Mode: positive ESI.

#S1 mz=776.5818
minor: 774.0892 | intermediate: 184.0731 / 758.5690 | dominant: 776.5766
Ion C42H83NO9P+, likely [M+H]+ of C42H82NO9P; structure open. tR 5.0 min.
Assigned peaks: 184.0731: C5H15NO4P+; 758.5690: C42H81NO8P+ loss of H2O; 776.5766: precursor

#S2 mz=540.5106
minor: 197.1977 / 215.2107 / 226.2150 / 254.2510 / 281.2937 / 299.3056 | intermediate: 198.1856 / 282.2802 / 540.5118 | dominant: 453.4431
Tentative formulas, best first: C32H66N3O3+, score 0.12. tR 5.1 min.

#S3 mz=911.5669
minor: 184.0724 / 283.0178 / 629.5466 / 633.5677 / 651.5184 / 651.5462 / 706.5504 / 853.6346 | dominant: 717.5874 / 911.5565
A weak lead: PI 38:3, C47H85O13P, [M+Na]+. Another ion of the same compound would help confirm this. tR 6.1 min.
Assigned peaks: 184.0724: C9H12O4+•; 283.0178: C6H13NaO9P+; 633.5677: C37H77O7+; 717.5874: C41H81O9+ loss of C6H4NaO4P; 911.5565: precursor

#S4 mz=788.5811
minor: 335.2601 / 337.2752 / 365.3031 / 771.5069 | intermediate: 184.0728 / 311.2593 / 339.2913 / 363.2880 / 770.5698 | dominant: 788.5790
A weak lead: PS O-37:2, C43H82NO9P, [M+H]+. tR 5.0 min.
Assigned peaks: 184.0728: C5H15NO4P+; 311.2593: C19H35O3+; 335.2601: C21H35O3+; 337.2752: C21H37O3+; 339.2913: C21H39O3+; 363.2880: C23H39O3+; 770.5698: C43H81NO8P+ loss of H2O; 788.5790: precursor

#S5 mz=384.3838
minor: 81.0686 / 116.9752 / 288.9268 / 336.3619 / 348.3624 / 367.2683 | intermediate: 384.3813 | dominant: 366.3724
Tentative formulas, best first: C24H50NO2+, score 0.91. The first would be C24H49NO2 as [M+H]+. If C24H50NO2+: assigned ions: 366.3724 C24H48NO+, 348.3624 C24H46N+, 336.3619 C23H46N+. Mass differences fit H2O to 366.3724. tR 5.0 min.

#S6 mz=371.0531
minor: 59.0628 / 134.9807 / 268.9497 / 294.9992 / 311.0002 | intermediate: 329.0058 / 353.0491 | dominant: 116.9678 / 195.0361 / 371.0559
Likely metal adduct ion. tR 6.2 min.

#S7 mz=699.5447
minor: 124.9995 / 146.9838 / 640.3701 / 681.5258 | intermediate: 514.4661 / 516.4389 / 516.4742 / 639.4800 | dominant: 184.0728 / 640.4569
Ion C39H76N2O6P+, likely [M+H]+ of C39H75N2O6P; structure open. tR 5.1 min.
Assigned peaks: 124.9995: C2H6O4P+; 184.0728: C5H15NO4P+

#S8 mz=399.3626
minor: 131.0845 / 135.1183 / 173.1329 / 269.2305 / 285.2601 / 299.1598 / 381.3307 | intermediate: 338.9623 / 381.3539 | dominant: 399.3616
Ion formula probably C28H47O+. tR 5.0 min.

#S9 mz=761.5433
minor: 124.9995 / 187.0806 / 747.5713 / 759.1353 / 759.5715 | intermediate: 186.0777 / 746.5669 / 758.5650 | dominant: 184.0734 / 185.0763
Ion formula probably C40H78N2O9P+. tR 6.5 min.
Assigned peaks: 184.0734: C5H15NO4P+

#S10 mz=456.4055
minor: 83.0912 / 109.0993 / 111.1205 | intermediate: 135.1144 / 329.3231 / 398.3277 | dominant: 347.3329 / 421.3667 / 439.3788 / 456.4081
A weak lead: MG 24:2, C27H50O4, [M+NH4]+. tR 5.0 min.
Assigned peaks: 347.3329: C24H43O+ loss of C3H11NO3; 398.3277: C23H44NO4+ loss of C4H10; 421.3667: C27H49O3+ loss of H2O + NH3; 439.3788: C27H51O4+ loss of NH3; 456.4081: precursor

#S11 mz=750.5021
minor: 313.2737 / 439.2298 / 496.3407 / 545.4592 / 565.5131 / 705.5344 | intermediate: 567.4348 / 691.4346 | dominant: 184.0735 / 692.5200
Tentative formulas, best first: C40H74NNaO8P+, score 0.29. tR 5.6 min.

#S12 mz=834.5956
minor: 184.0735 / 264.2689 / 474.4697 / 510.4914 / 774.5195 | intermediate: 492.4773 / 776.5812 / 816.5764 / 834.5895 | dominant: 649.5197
Ion formula probably C44H84NO13+. The call may need more than this one scan. tR 5.3 min.

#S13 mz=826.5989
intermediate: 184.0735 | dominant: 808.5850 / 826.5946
Ion C46H85NO9P+, likely [M+H]+ of C46H84NO9P; structure open. Likely class: Glycerophospholipids. tR 5.3 min.
Assigned peaks: 184.0735: C5H15NO4P+; 808.5850: C46H83NO8P+ loss of H2O; 826.5946: precursor

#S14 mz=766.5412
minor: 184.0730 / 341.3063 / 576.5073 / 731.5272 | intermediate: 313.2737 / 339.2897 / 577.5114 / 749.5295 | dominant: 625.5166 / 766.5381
Ion formula probably C43H77NO8P+. This scan alone may not settle the call. tR 5.4 min.
Assigned peaks: 184.0730: C5H15NO4P+; 313.2737: C19H37O3+; 339.2897: C21H39O3+; 341.3063: C21H41O3+; 766.5381: precursor

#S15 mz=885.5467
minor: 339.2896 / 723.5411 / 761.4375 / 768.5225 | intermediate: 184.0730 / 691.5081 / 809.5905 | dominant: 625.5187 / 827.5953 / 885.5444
Ion C47H82O13P+, likely [M+H]+ of C47H81O13P; structure open. tR 5.4 min.
Assigned peaks: 184.0730: C9H12O4+•; 339.2896: C21H39O3+; 691.5081: C41H72O6P+ loss of C6H10O7; 723.5411: C42H75O9+ loss of C5H7O4P; 885.5444: precursor

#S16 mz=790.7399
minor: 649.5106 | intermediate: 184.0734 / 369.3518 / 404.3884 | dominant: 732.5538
Ion formula probably C54H96NO2+. Much of the strong signal is not assigned to this ion. tR 6.1 min.

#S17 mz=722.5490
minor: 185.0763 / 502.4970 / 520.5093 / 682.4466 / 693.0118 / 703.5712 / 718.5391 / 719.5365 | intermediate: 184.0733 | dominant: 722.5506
Ion formula probably C40H78NNaO6P+. Another ion of the same compound would help confirm this. tR 5.9 min.

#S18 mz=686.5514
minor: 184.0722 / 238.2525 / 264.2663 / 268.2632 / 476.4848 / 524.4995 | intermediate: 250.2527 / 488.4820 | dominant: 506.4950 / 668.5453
A weak lead: HexCer 33:1;O2, C39H75NO8, [M+H]+. tR 5.9 min.
Assigned peaks: 250.2527: C17H32N+; 488.4820: C33H62NO+ loss of C6H14O7; 506.4950: C33H64NO2+ loss of C6H12O6; 668.5453: C39H74NO7+ loss of H2O

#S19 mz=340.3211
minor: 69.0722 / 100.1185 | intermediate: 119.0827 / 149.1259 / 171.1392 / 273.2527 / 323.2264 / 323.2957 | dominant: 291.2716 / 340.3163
Mass differences fit NH3 to 323.2957. Low-mass fragments fit 171.1392 C10H19O2+. tR 5.2 min.

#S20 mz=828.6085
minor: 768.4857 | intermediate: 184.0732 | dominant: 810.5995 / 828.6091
Likely the lipid PC 38:3;O (C46H86NO9P, [M+H]+). tR 5.9 min.
Assigned peaks: 184.0732: C5H15NO4P+; 810.5995: C46H85NO8P+ loss of H2O; 828.6091: precursor

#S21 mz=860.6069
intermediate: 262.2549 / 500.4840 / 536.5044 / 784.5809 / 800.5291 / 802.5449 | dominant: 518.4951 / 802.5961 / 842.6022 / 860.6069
A weak lead: Hex2Cer 34:2;O2, C46H85NO13, [M+H]+. tR 5.4 min.
Assigned peaks: 262.2549: C18H32N+; 500.4840: C34H62NO+; 518.4951: C34H64NO2+; 536.5044: C34H66NO3+; 784.5809: C40H82NO13+ loss of C6H4; 800.5291: C43H76O13+•; 802.5449: C43H78O13+•; 842.6022: C46H84NO12+ loss of H2O; 860.6069: precursor

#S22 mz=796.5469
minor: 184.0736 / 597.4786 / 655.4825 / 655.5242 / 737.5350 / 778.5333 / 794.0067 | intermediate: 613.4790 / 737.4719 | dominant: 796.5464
Ion formula probably C42H80NNaO9P+. Likely class: Glycerophospholipids. tR 4.9 min.
Assigned peaks: 655.5242: C40H72NaO5+ loss of C2H8NO4P; 737.4719: C39H71NaO9P+ loss of C3H9N; 778.5333: C42H78NNaO8P+ loss of H2O; 796.5464: precursor

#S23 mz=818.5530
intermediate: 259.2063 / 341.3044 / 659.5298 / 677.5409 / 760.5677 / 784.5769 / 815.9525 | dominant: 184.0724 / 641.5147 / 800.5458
Ion formula probably C43H81NO11P+. tR 4.9 min.
Assigned peaks: 184.0724: C9H12O4+•; 259.2063: C18H27O+; 341.3044: C21H41O3+; 800.5458: C43H79NO10P+ loss of H2O

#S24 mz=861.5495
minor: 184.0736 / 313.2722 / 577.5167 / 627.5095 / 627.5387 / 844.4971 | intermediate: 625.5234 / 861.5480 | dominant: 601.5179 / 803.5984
Ion C45H82O13P+, likely [M+H]+ of C45H81O13P; structure open. Likely class: Glycerophospholipids. tR 5.7 min.
Assigned peaks: 313.2722: C19H37O3+; 601.5179: C39H69O4+; 625.5234: C41H69O4+; 627.5387: C41H71O4+; 861.5480: precursor

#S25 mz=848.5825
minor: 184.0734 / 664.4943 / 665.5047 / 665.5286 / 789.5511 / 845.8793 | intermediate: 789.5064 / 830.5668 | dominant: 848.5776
A weak lead: PC 38:4;O, C46H84NO9P, [M+Na]+. Another ion of the same compound would help confirm this. tR 5.0 min.
Assigned peaks: 789.5064: C43H75NaO9P+ loss of C3H9N; 830.5668: C46H82NNaO8P+ loss of H2O; 848.5776: precursor

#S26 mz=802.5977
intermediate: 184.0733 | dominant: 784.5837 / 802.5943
Likely the lipid PC 36:2;O (C44H84NO9P, [M+H]+). This scan alone may not settle the call. tR 5.0 min.
Assigned peaks: 184.0733: C5H15NO4P+; 784.5837: C44H83NO8P+ loss of H2O; 802.5943: precursor

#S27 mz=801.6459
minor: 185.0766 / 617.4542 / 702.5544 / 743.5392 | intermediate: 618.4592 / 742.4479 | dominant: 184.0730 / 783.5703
Ion formula probably C45H90N2O7P+. tR 5.5 min.
Assigned peaks: 184.0730: C5H15NO4P+

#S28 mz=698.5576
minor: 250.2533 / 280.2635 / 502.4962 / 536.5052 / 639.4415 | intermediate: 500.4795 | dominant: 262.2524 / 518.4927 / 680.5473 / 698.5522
A weak lead: HexCer 34:2;O2, C40H75NO8, [M+H]+. tR 5.7 min.
Assigned peaks: 250.2533: C17H32N+; 262.2524: C18H32N+; 280.2635: C18H34NO+; 502.4962: C34H64NO+ loss of C6H12O7; 518.4927: C34H64NO2+ loss of C6H12O6; 536.5052: C34H66NO3+ loss of C6H10O5; 680.5473: C40H74NO7+ loss of H2O; 698.5522: precursor

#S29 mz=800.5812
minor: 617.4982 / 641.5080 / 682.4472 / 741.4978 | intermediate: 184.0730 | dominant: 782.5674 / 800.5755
A weak lead: PC 36:3;O, C44H82NO9P, [M+H]+. tR 4.9 min.
Assigned peaks: 184.0730: C5H15NO4P+; 641.5080: C41H70O3P+ loss of C3H13NO6; 782.5674: C44H81NO8P+ loss of H2O; 800.5755: precursor

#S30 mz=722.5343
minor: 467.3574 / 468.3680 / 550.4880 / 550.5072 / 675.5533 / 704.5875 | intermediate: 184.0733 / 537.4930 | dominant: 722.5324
Likely the lipid PS O-32:0 (C38H76NO9P, [M+H]+). tR 5.2 min.
Assigned peaks: 184.0733: C5H15NO4P+; 468.3680: C27H50NO5+; 537.4930: C37H63NO+•; 722.5324: precursor

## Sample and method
Species: Homo sapiens
Strain: Huh-7
Method: positive mode QTOF
Material: cultured liver cells
Title: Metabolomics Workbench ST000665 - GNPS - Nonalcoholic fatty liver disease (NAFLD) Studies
